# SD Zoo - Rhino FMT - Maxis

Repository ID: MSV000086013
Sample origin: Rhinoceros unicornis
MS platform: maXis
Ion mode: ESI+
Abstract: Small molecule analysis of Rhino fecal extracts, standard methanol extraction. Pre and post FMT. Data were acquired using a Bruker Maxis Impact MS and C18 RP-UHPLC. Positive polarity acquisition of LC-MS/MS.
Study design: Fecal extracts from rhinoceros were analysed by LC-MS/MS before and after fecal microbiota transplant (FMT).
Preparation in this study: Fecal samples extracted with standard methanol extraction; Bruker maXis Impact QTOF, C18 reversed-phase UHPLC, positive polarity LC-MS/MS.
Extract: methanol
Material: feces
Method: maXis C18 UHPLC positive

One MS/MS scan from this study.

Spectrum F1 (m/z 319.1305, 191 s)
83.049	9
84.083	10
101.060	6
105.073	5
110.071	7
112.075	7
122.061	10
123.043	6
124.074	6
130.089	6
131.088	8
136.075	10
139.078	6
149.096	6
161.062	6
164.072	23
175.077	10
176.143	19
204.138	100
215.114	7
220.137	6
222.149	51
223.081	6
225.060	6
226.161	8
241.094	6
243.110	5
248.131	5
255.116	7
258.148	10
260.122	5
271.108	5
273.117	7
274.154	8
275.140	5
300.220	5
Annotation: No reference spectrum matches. No formula scored well. Fragments with one fitting formula: 149.096 C10H13O+, 101.060 C5H9O2+, 83.049 C5H7O+.
